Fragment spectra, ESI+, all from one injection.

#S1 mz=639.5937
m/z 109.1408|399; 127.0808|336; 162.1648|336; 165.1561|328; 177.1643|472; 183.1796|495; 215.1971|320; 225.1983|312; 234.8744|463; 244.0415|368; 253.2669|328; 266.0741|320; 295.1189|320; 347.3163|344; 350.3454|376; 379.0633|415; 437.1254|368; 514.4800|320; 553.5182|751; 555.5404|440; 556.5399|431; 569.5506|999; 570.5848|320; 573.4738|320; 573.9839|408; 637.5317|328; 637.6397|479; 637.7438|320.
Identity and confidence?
Tentative composition C40H79O5+. Retention 635 s.

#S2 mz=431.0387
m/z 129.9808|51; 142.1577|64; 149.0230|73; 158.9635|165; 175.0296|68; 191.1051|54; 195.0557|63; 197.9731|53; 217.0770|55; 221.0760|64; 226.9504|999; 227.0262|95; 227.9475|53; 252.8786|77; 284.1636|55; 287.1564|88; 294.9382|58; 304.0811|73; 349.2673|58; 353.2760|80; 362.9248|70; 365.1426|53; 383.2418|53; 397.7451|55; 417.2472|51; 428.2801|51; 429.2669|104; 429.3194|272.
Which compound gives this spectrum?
Likely inorganic or metal-containing ion. A better scan would help confirm this. Retention 685 s.

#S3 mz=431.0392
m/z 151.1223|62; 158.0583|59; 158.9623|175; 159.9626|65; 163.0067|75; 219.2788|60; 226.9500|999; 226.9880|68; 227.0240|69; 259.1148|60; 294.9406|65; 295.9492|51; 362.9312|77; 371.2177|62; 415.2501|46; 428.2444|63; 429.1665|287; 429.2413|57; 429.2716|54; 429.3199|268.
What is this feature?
Likely inorganic or metal-containing ion. A better scan would help confirm this. Retention 687 s.

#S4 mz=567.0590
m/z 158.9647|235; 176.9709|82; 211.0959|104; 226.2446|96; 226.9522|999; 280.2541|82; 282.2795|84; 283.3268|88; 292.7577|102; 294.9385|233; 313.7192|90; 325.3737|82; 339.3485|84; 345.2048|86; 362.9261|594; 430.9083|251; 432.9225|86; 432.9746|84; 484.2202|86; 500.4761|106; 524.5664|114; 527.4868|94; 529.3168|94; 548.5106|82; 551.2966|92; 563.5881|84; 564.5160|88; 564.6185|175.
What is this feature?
Likely inorganic or metal-containing ion. A better scan would help confirm this. Retention 743 s.

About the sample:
Sample origin: Cyanobacteria
MS platform: maXis
Study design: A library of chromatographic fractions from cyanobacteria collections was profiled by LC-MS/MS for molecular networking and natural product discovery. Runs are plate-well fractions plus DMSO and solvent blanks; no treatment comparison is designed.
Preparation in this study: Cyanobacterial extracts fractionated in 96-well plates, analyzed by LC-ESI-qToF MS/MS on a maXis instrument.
Sample metadata: method: LC-ESI-qToF MS/MS, maXis
Project: Cyanobacteria
Accession: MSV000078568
